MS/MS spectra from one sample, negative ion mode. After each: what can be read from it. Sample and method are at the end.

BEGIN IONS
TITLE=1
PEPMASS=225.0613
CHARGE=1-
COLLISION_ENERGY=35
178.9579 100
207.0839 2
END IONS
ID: Tentative composition C7H13O8-. This scan alone may not settle the call. Some main peaks are unassigned, so the spectrum may be mixed. Observed at 1290 s.

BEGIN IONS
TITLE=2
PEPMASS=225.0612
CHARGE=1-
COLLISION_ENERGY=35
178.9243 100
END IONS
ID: Tentative composition C7H13O8-. This scan alone may not settle the call. Some main peaks are unassigned, so the spectrum may be mixed. Observed at 1278 s.

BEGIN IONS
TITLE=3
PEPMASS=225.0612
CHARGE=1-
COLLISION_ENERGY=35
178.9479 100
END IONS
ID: Tentative composition C7H13O8-. This scan alone may not settle the call. Some main peaks are unassigned, so the spectrum may be mixed. Observed at 1280 s.

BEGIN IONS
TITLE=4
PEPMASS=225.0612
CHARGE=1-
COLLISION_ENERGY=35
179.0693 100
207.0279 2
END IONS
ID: Tentative composition C7H13O8-. This scan alone may not settle the call. Some main peaks are unassigned, so the spectrum may be mixed. Observed at 1285 s.

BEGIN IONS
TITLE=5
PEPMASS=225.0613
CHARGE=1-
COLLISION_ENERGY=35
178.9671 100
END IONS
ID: Tentative composition C7H13O8-. This scan alone may not settle the call. Some main peaks are unassigned, so the spectrum may be mixed. Observed at 1283 s.

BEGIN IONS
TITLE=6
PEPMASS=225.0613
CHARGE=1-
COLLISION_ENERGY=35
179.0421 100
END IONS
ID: Tentative composition C7H13O8-. This scan alone may not settle the call. Some main peaks are unassigned, so the spectrum may be mixed. Observed at 1281 s.

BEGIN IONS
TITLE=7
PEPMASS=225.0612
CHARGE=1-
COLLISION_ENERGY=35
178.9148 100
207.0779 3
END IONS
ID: Tentative composition C7H13O8-. This scan alone may not settle the call. Some main peaks are unassigned, so the spectrum may be mixed. Observed at 1288 s.

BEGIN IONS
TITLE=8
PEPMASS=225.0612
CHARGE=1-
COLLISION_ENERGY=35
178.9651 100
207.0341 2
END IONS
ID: Tentative composition C7H13O8-. This scan alone may not settle the call. Some main peaks are unassigned, so the spectrum may be mixed. Observed at 1287 s.

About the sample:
Listed for the study as a whole: Jatropha curcas, blank sample
MS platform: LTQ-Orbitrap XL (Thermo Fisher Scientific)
Run details: dev stage: stage 3; isolate: KDRI2022_SE15_JC0003; tissue: fruit
Project: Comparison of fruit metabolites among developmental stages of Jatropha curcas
